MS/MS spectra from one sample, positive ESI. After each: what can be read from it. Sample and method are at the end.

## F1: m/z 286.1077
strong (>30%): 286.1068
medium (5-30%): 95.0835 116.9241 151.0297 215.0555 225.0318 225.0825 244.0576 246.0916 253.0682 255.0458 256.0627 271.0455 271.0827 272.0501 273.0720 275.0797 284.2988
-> Ion formula probably C16H16NO4+. Eluted at 4.9 min.

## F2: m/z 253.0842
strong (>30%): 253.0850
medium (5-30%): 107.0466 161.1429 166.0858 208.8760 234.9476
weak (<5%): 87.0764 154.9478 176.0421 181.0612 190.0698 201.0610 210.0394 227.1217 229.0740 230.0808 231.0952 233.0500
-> Ion formula probably C14H14NaO3+. Another ion of the same compound would help confirm this. Eluted at 4.8 min.

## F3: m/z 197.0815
strong (>30%): 179.0710 [C10H11O3+ (loss of H2O)] 197.0817 [C10H13O4+ (precursor)]
medium (5-30%): 151.0760 [C9H11O2+ (loss of CH2O2)] 155.0717 [C8H11O3+ (loss of C2H2O)] 174.9732
weak (<5%): 119.0494 [C8H7O+ (loss of C2H6O3)] 121.0648 [C8H9O+ (loss of C2H4O3)] 123.0854 133.0628 136.0484 147.0529 164.0527 176.9792 177.0497 180.0730 185.0459 186.0192 187.0728
-> Ion C10H13O4+, likely [M+H]+ of C10H12O4; structure open. This scan alone may not settle the call. Eluted at 4.9 min.
Possible structures for C10H12O4 [M+H]+ (probability): 14% Xanthoxylin, COc1cc(O)c(C(C)=O)c(OC)c1; 7% COc1cc(O)c(C(C)=O)c(O)c1C; 6% Ebracteolata cpd B, COc1cc(O)c(C)c(O)c1C(C)=O; 3% 2',6'-Dimethoxy-4'-hydroxyacetophenone, COc1cc(O)cc(OC)c1C(C)=O; 70% other

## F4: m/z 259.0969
strong (>30%): 259.0969 [C15H15O4+ (precursor)]
medium (5-30%): 189.0536 [C11H9O3+ (loss of C4H6O)] 205.0472 227.0712 [C14H11O3+ (loss of CH4O)] 229.0504 [C13H9O4+ (loss of C2H6)] 244.0723
weak (<5%): 201.0529 202.0269 203.0367 203.0766 216.0396 217.0484 [C12H9O4+ (loss of C3H6)] 217.0842 228.0732 230.0531 234.9394 243.0645 [C14H11O4+ (loss of CH4)] 252.9514
-> The ion is C15H15O4+. This scan alone may not settle the call. Eluted at 5.0 min.

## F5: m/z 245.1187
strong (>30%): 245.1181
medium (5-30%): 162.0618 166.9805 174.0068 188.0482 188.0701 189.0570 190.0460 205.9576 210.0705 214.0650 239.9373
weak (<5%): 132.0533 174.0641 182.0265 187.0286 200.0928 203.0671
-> The ion is C15H17O3+. This scan alone may not settle the call. Eluted at 4.9 min.

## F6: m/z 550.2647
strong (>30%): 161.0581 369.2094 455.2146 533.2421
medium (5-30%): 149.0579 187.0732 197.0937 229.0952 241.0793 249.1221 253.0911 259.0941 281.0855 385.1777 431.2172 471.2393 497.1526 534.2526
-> Losses from the precursor: NH3 to 533.2421. Eluted at 5.0 min.

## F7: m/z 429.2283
strong (>30%): 263.1445 [C19H19O+] 305.1905 [C22H25O+] 323.2032 [C22H27O2+] 411.2167 [C25H31O5+ (loss of H2O)] 429.2281 [C25H33O6+ (precursor)]
medium (5-30%): 145.0648 [C10H9O+] 159.0802 [C11H11O+] 161.0617 211.1116 [C15H15O+] 223.1145 265.1616 [C19H21O+] 277.1595 [C20H21O+] 281.1933 295.2081 [C21H27O+] 351.1930 369.2083 [C23H29O4+ (loss of C2H4O2)] 393.2054 [C25H29O4+ (loss of 2 H2O)] 412.2214
-> Ion C25H33O6+, likely [M+H]+ of C25H32O6; structure open. Eluted at 4.6 min.

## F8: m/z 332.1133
strong (>30%): 332.1148 [C17H18NO6+ (precursor)]
medium (5-30%): 149.0614 [C9H9O2+] 228.0678 [C13H10NO3+] 271.0750 288.0812 299.0804 302.0661 [C15H12NO6+ (loss of C2H6)] 314.1096 317.0894
weak (<5%): 119.0821 203.1759 222.0890 231.0844 300.0895 [C16H14NO5+ (loss of CH4O)] 309.0677 312.1234 315.0978 316.1033
-> Ion formula probably C17H18NO6+. Eluted at 4.9 min.
Possible structures for C17H17NO6 [M+H]+ (probability): 9% Atalafoline, COc1ccc2c(=O)c3c(O)c(OC)c(O)cc3n(C)c2c1OC; 5% Citibrasine, COc1c(OC)c(OC)c2c(c1O)c(=O)c1cccc(O)c1n2C; 86% other

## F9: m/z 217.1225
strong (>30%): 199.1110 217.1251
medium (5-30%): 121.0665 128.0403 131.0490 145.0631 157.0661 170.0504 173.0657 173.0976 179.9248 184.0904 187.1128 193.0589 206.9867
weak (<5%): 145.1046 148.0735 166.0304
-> Losses from the precursor: CH2O to 187.1128. Tentative formulas, best first: C14H17O2+, score 0.92. If C14H17O2+: main product ions: 199.1110 C14H15O+, 187.1128 C13H15O+, 173.0976 C12H13O+, 157.0661 C11H9O+, 131.0490 C9H7O+, 121.0665 C8H9O+. Eluted at 4.6 min.

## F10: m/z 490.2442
strong (>30%): 259.0955 [C15H15O4+] 260.1016 473.2165 [C26H33O8+ (loss of NH3)]
medium (5-30%): 161.0605 [C10H9O2+] 161.1341 [C12H17+] 162.0619 171.1178 [C13H15+] 175.0878 187.0766 [C12H11O2+] 205.0491 [C11H9O4+] 229.0896 243.1049 369.2049 [C23H29O4+] 393.2032 413.1884 427.2078 455.1999 474.2169
-> Ion formula probably C26H36NO8+. Eluted at 4.7 min.
Possible structures for C26H32O8 [M+NH4]+ (probability): 45% CC1(C)OC2CC(=O)OCC23C1CC(O)C1(C)C3CCC2(C)C(c3ccoc3)OC(=O)C3OC321; 55% other

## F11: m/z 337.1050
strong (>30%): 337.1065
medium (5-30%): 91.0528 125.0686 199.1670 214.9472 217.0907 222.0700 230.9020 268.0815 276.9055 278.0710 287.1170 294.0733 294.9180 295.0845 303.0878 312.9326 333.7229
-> The ion is C18H18NaO5+. Another ion of the same compound would help confirm this. Much of the strong signal is not assigned to this ion. Eluted at 5.0 min.

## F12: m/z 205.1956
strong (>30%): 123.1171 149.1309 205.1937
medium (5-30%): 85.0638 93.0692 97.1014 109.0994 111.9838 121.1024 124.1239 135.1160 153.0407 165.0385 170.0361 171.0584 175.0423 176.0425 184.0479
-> The ion is C15H25+. Eluted at 4.7 min.

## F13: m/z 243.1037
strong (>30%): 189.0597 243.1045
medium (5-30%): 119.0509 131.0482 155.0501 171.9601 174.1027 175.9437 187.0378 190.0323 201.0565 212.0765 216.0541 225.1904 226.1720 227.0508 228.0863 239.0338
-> The ion is C15H15O3+. This scan alone may not settle the call. Eluted at 5.0 min.

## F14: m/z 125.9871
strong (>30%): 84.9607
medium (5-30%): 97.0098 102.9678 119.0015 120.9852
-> Reads as inorganic or metal-containing ion. Eluted at 5.0 min.

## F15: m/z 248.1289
strong (>30%): 175.0396 [C10H7O3+ (loss of C4H11N)] 175.0699 183.0817 [C13H11O+ (loss of CH7NO2)] 190.0972 231.1026 [C14H15O3+ (loss of NH3)] 248.1294 [C14H18NO3+ (precursor)]
medium (5-30%): 128.0579 143.0857 [C11H11+] 158.0714 170.0941 176.0453 176.0680 187.0749 [C12H11O2+ (loss of C2H7NO)] 188.0826 192.0673 [C10H10NO3+ (loss of C4H8)] 203.1071 [C13H15O2+ (loss of CH3NO)] 215.1020 216.1071
-> Ion formula probably C14H18NO3+. Eluted at 4.8 min.
Possible structures (probability): 24% Pindone, CC(C)(C)C(=O)C1C(=O)c2ccccc2C1=O as [M+NH4]+; 6% Fagaramide, CC(C)CNC(=O)C=Cc1ccc2c(c1)OCO2 as [M+H]+; 70% other

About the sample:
Organism or sample type: Citrus sinensis
Instrument: maXis 4G
Preparation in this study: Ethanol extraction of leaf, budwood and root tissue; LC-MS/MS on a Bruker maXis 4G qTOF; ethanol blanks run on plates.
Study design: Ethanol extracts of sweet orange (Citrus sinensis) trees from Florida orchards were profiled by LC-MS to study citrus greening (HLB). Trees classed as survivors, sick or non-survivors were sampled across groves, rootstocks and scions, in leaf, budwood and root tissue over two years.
This injection: health: Sick; extract: ethanol; setting: orchard grove; strain: Parson Brown scion; genotype: rootstock Sour Orange; disease rating: 3.5; material: Roots
Data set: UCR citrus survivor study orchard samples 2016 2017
